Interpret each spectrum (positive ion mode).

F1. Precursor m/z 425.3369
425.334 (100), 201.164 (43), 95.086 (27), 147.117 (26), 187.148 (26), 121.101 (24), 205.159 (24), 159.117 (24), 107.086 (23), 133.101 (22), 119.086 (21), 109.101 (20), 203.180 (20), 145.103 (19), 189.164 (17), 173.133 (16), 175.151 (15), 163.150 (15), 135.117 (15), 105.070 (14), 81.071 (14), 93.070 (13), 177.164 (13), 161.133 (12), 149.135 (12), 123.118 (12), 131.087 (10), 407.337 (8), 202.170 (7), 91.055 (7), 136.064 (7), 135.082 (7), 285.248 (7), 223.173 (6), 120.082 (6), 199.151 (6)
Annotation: Small ions: 173.133 C13H17+, 161.133 C12H17+, 159.117 C12H15+, 147.117 C11H15+, 135.117 C10H15+, 133.101 C10H13+, 121.101 C9H13+, 120.082 C8H10N+, 119.086 C9H11+, 109.101 C8H13+, 107.086 C8H11+, 105.070 C8H9+, 95.086 C7H11+, 93.070 C7H9+, 91.055 C7H7+, 81.071 C6H9+. Possible markers: 91.055 (benzyl or tropylium). Formula: undetermined. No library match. Elutes at 4.8 min.

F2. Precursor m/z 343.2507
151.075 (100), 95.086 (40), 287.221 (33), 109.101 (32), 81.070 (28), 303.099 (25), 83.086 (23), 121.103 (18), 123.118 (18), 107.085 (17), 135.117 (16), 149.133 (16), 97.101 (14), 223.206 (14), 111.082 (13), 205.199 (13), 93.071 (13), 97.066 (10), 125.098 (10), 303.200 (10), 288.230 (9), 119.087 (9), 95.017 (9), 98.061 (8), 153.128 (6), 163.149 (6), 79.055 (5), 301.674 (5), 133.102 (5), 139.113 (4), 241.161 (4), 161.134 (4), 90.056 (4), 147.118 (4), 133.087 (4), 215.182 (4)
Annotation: Ion C19H35O5+, likely [M+H]+ of C19H34O5; structure open. A better scan would help confirm this. (p = 0.74). Elutes at 4.8 min.
Assigned peaks: m/z 79.055 C6H7+; m/z 81.070 C6H9+; m/z 83.086 C6H11+; m/z 93.071 C7H9+; m/z 95.086 C7H11+; m/z 97.066 C6H9O+; m/z 97.101 C7H13+; m/z 107.085 C8H11+; m/z 109.101 C8H13+; m/z 111.082 C7H11O+; m/z 133.102 C10H13+; m/z 135.117 C10H15+; m/z 139.113 C9H15O+; m/z 149.133 C11H17+ loss of C8H18O5; m/z 151.075 C9H11O2+ loss of C10H24O3; m/z 153.128 C10H17O+ loss of C9H18O4; m/z 163.149 C12H19+ loss of C7H16O5; m/z 223.206 C15H27O+ loss of C4H8O4; m/z 287.221 C16H31O4+ loss of C3H4O

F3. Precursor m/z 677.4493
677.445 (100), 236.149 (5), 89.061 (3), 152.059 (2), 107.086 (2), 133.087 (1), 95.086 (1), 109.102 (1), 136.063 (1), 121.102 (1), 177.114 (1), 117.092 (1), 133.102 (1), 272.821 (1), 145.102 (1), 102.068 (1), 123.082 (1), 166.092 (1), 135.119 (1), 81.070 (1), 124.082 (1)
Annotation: Ion C33H66NaO12+, likely [M+Na]+ of C33H66O12; structure open. Another ion of the same compound would help confirm this. (p = 0.78). Elutes at 4.9 min.
Assigned peaks: m/z 81.070 C6H9+; m/z 89.061 C4H9O2+; m/z 95.086 C7H11+; m/z 107.086 C8H11+; m/z 109.102 C8H13+; m/z 117.092 C6H13O2+; m/z 121.102 C9H13+; m/z 123.082 C8H11O+; m/z 133.087 C6H13O3+; m/z 133.102 C10H13+; m/z 145.102 C11H13+; m/z 677.445 precursor

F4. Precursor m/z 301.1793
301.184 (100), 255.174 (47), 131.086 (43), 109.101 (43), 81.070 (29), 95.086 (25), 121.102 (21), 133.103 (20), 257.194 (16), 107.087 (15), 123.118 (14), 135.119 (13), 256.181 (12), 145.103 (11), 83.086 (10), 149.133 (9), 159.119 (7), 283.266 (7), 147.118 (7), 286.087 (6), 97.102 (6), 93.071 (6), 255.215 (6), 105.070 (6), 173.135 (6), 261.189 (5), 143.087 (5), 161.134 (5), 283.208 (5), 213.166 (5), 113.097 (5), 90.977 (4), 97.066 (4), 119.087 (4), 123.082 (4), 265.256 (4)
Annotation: Neutral losses: CH2O2 to 255.174. Formula candidates: C19H25O3+ (score 0.81, explains 66%). Assuming C19H25O3+: assigned ions: 255.174 C18H23O+, 149.133 C11H17+, 147.118 C11H15+, 143.087 C11H11+, 131.086 C10H11+, 123.082 C8H11O+, 121.102 C9H13+, 119.087 C9H11+, 113.097 C7H13O+, 109.101 C8H13+, 107.087 C8H11+, 105.070 C8H9+, 97.102 C7H13+, 97.066 C6H9O+, 95.086 C7H11+, 93.071 C7H9+, 83.086 C6H11+, 81.070 C6H9+. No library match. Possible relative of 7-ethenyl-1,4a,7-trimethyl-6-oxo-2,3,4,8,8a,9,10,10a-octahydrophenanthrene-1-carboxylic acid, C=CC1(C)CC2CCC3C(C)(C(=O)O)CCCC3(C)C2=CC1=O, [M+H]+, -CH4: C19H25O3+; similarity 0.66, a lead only. Elutes at 4.8 min.

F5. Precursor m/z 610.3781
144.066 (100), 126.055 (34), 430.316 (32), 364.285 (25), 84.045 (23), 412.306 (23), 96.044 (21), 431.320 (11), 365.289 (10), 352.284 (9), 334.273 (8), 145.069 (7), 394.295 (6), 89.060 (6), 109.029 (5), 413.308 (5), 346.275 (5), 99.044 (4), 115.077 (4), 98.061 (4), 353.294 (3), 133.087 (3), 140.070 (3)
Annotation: Neutral losses: C6H12O6 to 430.316. Small ions: 144.066 C6H10NO3+, 89.060 C4H9O2+, 84.045 C4H6NO+. Possible markers: 84.045 (glutamate or glutamine fragment). Formula candidates: C33H56NO7S+ (score 0.27, explains 100%). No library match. Elutes at 4.8 min.

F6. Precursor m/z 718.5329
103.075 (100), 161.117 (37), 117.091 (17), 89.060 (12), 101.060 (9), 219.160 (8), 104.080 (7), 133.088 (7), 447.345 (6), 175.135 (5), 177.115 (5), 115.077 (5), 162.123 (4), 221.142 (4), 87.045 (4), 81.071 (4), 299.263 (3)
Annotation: Ion C35H76NO13+, likely [M+NH4]+ of C35H72O13; structure open. (p = 0.87). Elutes at 4.7 min.
Candidates for C35H72O13 [M+NH4]+, with the chance of each: CC(O)COC(C)COC(C)COC(C)COC(C)COC(C)COC(C)COC(C)COC(C)COC(C)COC(C)COCCO (in silico): 0.13; CC(CO)OCC(C)OCC(C)OCC(C)OCC(C)OCC(C)OCC(C)OCC(C)OCC(C)OCC(C)OCC(C)OCCO (in silico): 0.05; not listed: 0.82
Assigned peaks: m/z 89.060 C4H9O2+; m/z 101.060 C5H9O2+; m/z 103.075 C5H11O2+; m/z 117.091 C6H13O2+; m/z 161.117 C8H17O3+; m/z 219.160 C11H23O4+

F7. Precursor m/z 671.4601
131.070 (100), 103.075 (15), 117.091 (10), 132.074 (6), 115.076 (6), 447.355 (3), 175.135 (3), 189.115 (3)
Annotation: Best ion formula, uncertain: C33H67O13+. Another ion of the same compound would help confirm this. (p = 0.68). Elutes at 4.8 min.
Assigned peaks: m/z 103.075 C5H11O2+; m/z 115.076 C6H11O2+; m/z 117.091 C6H13O2+; m/z 131.070 C6H11O3+

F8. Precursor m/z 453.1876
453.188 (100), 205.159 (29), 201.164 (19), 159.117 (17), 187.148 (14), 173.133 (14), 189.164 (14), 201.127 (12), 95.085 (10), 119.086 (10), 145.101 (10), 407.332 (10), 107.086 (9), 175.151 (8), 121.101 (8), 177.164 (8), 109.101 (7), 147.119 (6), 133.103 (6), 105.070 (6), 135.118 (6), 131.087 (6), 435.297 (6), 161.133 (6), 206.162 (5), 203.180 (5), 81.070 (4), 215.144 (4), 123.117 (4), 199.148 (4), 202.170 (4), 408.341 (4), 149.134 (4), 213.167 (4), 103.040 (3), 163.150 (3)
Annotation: Best ion formula, uncertain: C24H30NaO7+. Another ion of the same compound would help confirm this. (p = 0.76). Elutes at 4.8 min.
Assigned peaks: m/z 81.070 C6H9+; m/z 95.085 C7H11+; m/z 103.040 C4H7O3+; m/z 105.070 C8H9+; m/z 107.086 C8H11+; m/z 109.101 C8H13+; m/z 119.086 C9H11+; m/z 121.101 C9H13+; m/z 123.117 C9H15+; m/z 145.101 C11H13+; m/z 159.117 C12H15+; m/z 161.133 C12H17+; m/z 173.133 C13H17+; m/z 177.164 C13H21+; m/z 187.148 C14H19+; m/z 189.164 C14H21+; m/z 199.148 C15H19+; m/z 201.127 C14H17O+; m/z 201.164 C15H21+; m/z 203.180 C15H23+; m/z 205.159 C14H21O+; m/z 215.144 C15H19O+; m/z 453.188 precursor

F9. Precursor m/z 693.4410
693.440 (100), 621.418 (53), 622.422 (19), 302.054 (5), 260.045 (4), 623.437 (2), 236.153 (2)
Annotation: Ion C33H66NaO13+, likely [M+Na]+ of C33H66O13; structure open. Another ion of the same compound would help confirm this. (p = 0.88). Elutes at 4.8 min.
Assigned peaks: m/z 623.437 C32H63O11+ loss of CH3NaO2; m/z 693.440 precursor

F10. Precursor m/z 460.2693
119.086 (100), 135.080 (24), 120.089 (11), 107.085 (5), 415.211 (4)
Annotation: Best ion formula, uncertain: C26H38NO6+. A better scan would help confirm this. (p = 0.66). Elutes at 4.8 min.
Assigned peaks: m/z 107.085 C8H11+; m/z 119.086 C9H11+; m/z 135.080 C9H11O+; m/z 415.211 C24H31O6+ loss of C2H7N

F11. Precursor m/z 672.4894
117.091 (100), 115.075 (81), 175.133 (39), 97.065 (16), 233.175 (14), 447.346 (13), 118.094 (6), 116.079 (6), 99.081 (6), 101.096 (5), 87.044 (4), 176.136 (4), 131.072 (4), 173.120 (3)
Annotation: Ion C33H70NO12+, likely [M+NH4]+ of C33H66O12; structure open. (p = 0.85). Elutes at 4.9 min.
Candidates for C33H66O12 [M+NH4]+, with the chance of each: CC(O)COC(C)COC(C)COC(C)COC(C)COC(C)COC(C)COC(C)COC(C)COC(C)COCC1CO1 (in silico): 0.13; not listed: 0.87
Assigned peaks: m/z 87.044 C4H7O2+; m/z 97.065 C6H9O+; m/z 99.081 C6H11O+; m/z 101.096 C6H13O+; m/z 115.075 C6H11O2+; m/z 117.091 C6H13O2+; m/z 175.133 C9H19O3+; m/z 233.175 C12H25O4+

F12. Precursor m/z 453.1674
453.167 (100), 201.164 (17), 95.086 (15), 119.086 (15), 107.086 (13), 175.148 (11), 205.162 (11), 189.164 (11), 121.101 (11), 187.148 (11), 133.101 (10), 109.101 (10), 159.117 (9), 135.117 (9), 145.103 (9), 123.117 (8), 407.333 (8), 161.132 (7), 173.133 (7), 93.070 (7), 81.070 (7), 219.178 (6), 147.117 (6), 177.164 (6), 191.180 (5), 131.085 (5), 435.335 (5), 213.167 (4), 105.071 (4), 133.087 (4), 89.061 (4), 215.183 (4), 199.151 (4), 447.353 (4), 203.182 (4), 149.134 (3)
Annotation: Small ions: 173.133 C13H17+, 159.117 C12H15+, 147.117 C11H15+, 135.117 C10H15+, 133.101 C10H13+, 131.085 C10H11+, 123.117 C9H15+, 121.101 C9H13+, 119.086 C9H11+, 109.101 C8H13+, 107.086 C8H11+, 105.071 C8H9+, 95.086 C7H11+, 93.070 C7H9+, 89.061 C4H9O2+, 81.070 C6H9+. Possible markers: 89.061 (polyethylene glycol unit). Formula: undetermined. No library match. Elutes at 4.8 min.

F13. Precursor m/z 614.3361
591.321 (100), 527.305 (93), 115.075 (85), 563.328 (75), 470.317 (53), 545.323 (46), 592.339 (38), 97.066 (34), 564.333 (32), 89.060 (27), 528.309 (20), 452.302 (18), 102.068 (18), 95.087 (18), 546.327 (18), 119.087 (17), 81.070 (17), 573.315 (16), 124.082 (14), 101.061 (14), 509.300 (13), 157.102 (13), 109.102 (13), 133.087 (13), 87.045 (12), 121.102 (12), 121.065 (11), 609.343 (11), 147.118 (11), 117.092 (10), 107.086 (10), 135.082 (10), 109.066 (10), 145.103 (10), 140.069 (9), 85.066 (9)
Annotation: Best ion formula, uncertain: C27H53NO12P+. A better scan would help confirm this. Elutes at 4.8 min.

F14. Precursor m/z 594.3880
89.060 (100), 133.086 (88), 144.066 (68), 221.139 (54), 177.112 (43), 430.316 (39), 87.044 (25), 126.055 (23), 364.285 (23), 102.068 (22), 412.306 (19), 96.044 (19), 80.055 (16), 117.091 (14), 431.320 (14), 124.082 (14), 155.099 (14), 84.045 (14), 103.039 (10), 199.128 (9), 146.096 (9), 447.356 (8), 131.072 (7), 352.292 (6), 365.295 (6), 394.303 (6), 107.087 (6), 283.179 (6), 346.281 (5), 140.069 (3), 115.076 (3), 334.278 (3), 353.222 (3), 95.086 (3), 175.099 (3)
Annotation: Ion C29H56NO11+, likely [M+H]+ of C29H55NO11; structure open. (p = 0.72). Elutes at 4.9 min.
Assigned peaks: m/z 84.045 C4H6NO+; m/z 87.044 C4H7O2+; m/z 89.060 C4H9O2+; m/z 96.044 C5H6NO+; m/z 103.039 C4H7O3+; m/z 107.087 C8H11+; m/z 117.091 C6H13O2+; m/z 126.055 C6H8NO2+; m/z 133.086 C6H13O3+; m/z 144.066 C6H10NO3+; m/z 146.096 C10H12N+; m/z 177.112 C8H17O4+; m/z 221.139 C10H21O5+; m/z 412.306 C23H42NO5+ loss of C6H14O6; m/z 430.316 C23H44NO6+ loss of C6H12O5

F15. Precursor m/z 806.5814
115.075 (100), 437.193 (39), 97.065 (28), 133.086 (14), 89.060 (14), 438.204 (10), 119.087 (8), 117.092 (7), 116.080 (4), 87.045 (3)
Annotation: Small ions: 117.092 C6H13O2+, 89.060 C4H9O2+. Formula: undetermined. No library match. Elutes at 4.8 min.

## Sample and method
Organism: Zea mays with Bacillus subtilis
Instrument: Q-Exactive
Preparation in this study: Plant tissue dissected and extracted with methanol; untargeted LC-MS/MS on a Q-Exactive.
This injection: extract: methanol; material: corn plant tissue; treatment: Bacillus subtilis inoculation
Study: Corn-Bacillus Interaction V
